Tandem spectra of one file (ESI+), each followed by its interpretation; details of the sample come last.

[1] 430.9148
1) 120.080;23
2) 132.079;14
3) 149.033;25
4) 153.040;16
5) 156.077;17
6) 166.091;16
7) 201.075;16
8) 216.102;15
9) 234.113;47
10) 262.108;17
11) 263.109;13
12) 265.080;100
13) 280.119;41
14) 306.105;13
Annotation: Low-mass fragments fit 120.080 C8H10N+. Retention time: 0.5 min.

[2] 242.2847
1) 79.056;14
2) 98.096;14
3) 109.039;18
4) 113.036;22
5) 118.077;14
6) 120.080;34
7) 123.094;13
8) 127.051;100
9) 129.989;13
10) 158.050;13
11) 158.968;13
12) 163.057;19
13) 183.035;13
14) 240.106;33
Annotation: Best ion formula, uncertain: C16H36N+. Some main peaks are unassigned, so the spectrum may be mixed. Retention time: 0.5 min.

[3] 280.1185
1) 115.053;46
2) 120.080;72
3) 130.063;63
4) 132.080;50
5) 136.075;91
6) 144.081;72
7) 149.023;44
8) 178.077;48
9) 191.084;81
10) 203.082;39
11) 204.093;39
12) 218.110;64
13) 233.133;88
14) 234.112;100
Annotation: Mass differences fit CH2O2 to 234.112. Likely formula C14H17NO5 ([M+H]+, ion C14H18NO5+). Retention time: 0.6 min.

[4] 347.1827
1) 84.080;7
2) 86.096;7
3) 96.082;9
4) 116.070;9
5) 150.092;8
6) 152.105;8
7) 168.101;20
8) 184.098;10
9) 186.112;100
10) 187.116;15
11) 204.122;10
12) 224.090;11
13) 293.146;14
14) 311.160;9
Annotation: Low-mass fragments fit 150.092 C9H12NO+, 116.070 C5H10NO2+, 86.096 C5H12N+, 84.080 C5H10N+. Retention time: 0.7 min.

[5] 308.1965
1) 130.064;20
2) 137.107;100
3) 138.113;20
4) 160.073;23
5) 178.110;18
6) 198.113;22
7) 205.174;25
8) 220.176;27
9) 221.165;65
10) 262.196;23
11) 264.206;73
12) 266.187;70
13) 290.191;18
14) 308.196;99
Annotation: Mass differences fit CO2 to 264.206. Best ion formula, uncertain: C16H26N3O3+. Retention time: 0.7 min.

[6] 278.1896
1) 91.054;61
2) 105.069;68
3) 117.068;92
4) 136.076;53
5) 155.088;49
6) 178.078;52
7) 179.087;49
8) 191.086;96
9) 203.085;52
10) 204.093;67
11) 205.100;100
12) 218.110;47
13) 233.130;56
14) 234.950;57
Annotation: Mass differences fit C2H7N to 233.130. Low-mass fragments fit 105.069 C8H9+, 91.054 C7H7+. Retention time: 0.8 min.

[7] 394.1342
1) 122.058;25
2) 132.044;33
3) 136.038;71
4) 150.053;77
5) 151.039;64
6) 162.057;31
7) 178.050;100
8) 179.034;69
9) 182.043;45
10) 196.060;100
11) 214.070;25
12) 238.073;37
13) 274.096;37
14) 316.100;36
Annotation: Mass differences fit C6H12O6 to 214.070. Retention time: 0.8 min.

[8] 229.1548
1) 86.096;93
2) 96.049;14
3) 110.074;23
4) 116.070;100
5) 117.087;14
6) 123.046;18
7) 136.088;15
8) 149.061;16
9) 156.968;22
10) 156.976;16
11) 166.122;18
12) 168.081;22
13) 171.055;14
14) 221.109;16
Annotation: Likely formula C11H20N2O3 ([M+H]+, ion C11H21N2O3+). Some main peaks are unassigned, so the spectrum may be mixed. Retention time: 0.8 min.

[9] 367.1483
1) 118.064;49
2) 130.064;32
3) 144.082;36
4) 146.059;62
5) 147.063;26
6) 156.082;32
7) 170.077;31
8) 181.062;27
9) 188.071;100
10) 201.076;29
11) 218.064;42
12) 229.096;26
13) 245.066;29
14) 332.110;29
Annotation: Mass differences fit H2O + NH3 to 332.110. Best ion formula, uncertain: C17H23N2O7+. This spectrum alone may not be enough to confirm it. Estimated probability 0.51. Retention time: 0.8 min.

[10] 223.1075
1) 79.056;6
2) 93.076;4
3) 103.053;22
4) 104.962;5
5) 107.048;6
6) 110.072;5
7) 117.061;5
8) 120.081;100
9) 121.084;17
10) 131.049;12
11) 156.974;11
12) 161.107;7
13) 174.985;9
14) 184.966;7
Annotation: Likely formula C11H14N2O3 ([M+H]+, ion C11H15N2O3+). Likely class: Carboxylic acids and derivatives. Estimated probability 0.86. Retention time: 0.9 min.

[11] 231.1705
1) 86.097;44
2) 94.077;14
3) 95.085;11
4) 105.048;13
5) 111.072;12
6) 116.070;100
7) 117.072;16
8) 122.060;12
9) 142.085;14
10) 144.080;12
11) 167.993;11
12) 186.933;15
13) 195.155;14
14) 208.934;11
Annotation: Best ion formula, uncertain: C11H23N2O3+. This spectrum alone may not be enough to confirm it. Estimated probability 0.62. Retention time: 0.9 min.

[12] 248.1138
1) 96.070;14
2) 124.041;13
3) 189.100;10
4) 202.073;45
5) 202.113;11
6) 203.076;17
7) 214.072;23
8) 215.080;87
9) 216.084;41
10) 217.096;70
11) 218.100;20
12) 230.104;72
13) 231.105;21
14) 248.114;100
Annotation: Ranked ion formulas (unconfirmed): C11H22NOS2+ 0.10. Retention time: 0.9 min.

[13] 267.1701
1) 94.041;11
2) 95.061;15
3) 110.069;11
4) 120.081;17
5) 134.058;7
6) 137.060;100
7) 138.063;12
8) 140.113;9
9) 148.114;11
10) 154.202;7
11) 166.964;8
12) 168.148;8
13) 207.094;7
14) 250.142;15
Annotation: Mass differences fit NH3 to 250.142. Likely formula C14H22N2O3 ([M+H]+, ion C14H23N2O3+). Likely class: Phenols. Estimated probability 0.80. Retention time: 0.9 min.
Chance of each structure for C14H22N2O3 [M+H]+: COc1cc(CCC(=O)NCCCCN)ccc1O, p=0.14; something else, p=0.86

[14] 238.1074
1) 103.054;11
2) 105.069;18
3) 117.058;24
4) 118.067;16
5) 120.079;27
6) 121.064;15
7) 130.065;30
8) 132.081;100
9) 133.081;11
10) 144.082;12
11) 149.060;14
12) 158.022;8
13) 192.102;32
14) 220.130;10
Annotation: Mass differences fit CH2O2 to 192.102. Tentatively 2-[(2-methoxyacetyl)amino]-3-phenylpropanoic acid, COCC(=O)NC(Cc1ccccc1)C(=O)O (C12H15NO4, [M+H]+). Likely class: Carboxylic acids and derivatives. Estimated probability 0.67. Retention time: 0.9 min.
Chance of each structure for C12H15NO4 [M+H]+: 2-[(2-methoxyacetyl)amino]-3-phenylpropanoic acid, COCC(=O)NC(Cc1ccccc1)C(=O)O, p=0.67; something else, p=0.33

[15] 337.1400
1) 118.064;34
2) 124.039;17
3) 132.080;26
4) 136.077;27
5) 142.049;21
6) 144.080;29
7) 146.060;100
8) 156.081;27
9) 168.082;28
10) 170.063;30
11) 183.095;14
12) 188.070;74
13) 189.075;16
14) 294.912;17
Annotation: Likely formula C16H20N2O6 ([M+H]+, ion C16H21N2O6+). Estimated probability 0.77. Retention time: 0.9 min.
Chance of each structure for C16H20N2O6 [M+H]+: O=C(O)C(Cc1c[nH]c2ccccc12)NC(=O)C(CO)(CO)CO (in silico), p=0.05; NC(Cc1c[nH]c2ccccc12)C(=O)OC(C=O)C(O)C(O)CO, p=0.04; NC(Cc1cn(C2OCC(O)C(O)C2O)c2ccccc12)C(=O)O, p=0.04; something else, p=0.87

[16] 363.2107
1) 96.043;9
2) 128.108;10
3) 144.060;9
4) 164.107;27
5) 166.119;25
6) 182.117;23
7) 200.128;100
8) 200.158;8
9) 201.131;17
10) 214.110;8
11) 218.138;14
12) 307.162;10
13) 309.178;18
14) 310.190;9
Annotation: Mass differences fit 3 H2O to 309.178. Retention time: 1.0 min.

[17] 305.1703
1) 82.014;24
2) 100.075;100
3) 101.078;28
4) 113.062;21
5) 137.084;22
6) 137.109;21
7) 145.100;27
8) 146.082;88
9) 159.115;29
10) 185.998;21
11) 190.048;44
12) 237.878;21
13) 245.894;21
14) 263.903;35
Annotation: Low-mass fragments fit 146.082 C6H12NO3+. Retention time: 1.0 min.

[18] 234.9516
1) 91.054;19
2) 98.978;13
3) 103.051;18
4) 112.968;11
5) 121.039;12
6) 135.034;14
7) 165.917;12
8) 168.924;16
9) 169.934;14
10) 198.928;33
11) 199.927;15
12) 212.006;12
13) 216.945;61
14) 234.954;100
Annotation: Not annotated. Retention time: 1.1 min.

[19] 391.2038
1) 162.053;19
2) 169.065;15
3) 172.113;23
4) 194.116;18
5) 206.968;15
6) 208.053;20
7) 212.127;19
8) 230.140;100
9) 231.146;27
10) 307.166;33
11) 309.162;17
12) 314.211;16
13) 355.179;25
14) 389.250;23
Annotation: Low-mass fragments fit 172.113 C12H14N+. Retention time: 1.3 min.

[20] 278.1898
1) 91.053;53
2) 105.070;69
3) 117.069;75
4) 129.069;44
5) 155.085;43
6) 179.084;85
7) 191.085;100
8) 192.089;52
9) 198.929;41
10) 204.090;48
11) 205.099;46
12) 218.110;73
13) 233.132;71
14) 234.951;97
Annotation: Mass differences fit C2H7N to 233.132. Ion formula C20H24N+; adduct and structure open. Some main peaks are unassigned, so the spectrum may be mixed. Retention time: 1.3 min.

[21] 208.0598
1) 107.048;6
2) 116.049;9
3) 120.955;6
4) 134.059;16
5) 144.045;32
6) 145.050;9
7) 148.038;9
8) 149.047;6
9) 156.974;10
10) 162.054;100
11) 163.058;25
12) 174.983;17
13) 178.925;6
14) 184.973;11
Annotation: Mass differences fit CH2O2 to 162.054, C2H2O3 to 134.059. Likely formula C10H9NO4 ([M+H]+, ion C10H10NO4+). Likely class: Indoles and derivatives. A better scan would help confirm this. Estimated probability 0.92. Retention time: 1.4 min.
Chance of each structure for C10H9NO4 [M+H]+: 2-(7-hydroxy-2-oxo-1,3-dihydroindol-3-yl)acetic acid, O=C(O)CC1C(=O)Nc2c(O)cccc21, p=0.12; 2-(6-hydroxy-2-oxo-1,3-dihydroindol-3-yl)acetic acid, O=C(O)CC1C(=O)Nc2cc(O)ccc21, p=0.04; 2-(5-hydroxy-2-oxo-1,3-dihydroindol-3-yl)acetic acid, O=C(O)CC1C(=O)Nc2ccc(O)cc21 (in silico), p=0.03; something else, p=0.81

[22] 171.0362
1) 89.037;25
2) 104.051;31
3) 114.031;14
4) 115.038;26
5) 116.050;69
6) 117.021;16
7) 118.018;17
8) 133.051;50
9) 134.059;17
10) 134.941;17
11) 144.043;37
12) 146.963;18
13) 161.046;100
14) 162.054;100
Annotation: No confident match or formula. Retention time: 1.5 min.

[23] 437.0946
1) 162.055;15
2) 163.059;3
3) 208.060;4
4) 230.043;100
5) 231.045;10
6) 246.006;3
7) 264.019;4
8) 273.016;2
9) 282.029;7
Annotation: Best ion formula, uncertain: C20H18N2NaO8+. Estimated probability 0.87. Retention time: 1.5 min.

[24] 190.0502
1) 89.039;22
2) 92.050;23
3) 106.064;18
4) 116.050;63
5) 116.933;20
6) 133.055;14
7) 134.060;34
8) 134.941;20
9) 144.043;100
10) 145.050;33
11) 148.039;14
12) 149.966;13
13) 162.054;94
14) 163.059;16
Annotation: Mass differences fit CO to 162.054, C2H2O to 148.039, C2H2O3 to 116.050. Ion formula C10H8NO3+; adduct and structure open. A better scan would help confirm this. Retention time: 1.6 min.

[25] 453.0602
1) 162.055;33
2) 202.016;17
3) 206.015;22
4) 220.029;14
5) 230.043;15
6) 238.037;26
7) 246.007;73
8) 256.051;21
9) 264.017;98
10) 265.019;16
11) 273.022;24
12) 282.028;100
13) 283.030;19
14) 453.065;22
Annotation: Ranked ion formulas (unconfirmed): C18H17N2O10S+ 0.33. Retention time: 1.6 min.

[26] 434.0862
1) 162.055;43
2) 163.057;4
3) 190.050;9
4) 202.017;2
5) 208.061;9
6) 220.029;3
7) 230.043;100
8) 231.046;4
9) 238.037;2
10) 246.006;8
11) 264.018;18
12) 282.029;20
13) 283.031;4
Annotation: Ranked ion formulas (unconfirmed): C15H20N3O10S+ 0.37. Retention time: 1.6 min.

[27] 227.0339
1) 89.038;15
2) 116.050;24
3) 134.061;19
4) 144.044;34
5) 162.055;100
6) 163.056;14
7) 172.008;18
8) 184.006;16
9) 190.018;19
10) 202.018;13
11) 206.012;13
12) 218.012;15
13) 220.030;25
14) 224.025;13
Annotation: Low-mass fragments fit 89.038 C7H5+. Retention time: 1.6 min.

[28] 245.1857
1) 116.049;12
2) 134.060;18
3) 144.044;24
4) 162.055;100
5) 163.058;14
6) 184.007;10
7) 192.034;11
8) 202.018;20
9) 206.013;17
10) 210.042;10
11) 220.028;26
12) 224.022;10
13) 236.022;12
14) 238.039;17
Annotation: Not annotated. Retention time: 1.7 min.

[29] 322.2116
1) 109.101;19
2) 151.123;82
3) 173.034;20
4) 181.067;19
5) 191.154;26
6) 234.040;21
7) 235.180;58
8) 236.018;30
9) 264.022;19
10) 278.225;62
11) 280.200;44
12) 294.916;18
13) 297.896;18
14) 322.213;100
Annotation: Mass differences fit C2H2O to 280.200. Low-mass fragments fit 151.123 C9H15N2+, 109.101 C8H13+. Retention time: 1.7 min.

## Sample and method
Organism: Mus musculus
Mass spectrometer: maXis
Method: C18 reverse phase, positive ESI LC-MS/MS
Material: feces
Treatment stage: Post-treatment
Time: day after treatment: d12
Treatment: 2FL in drinking water
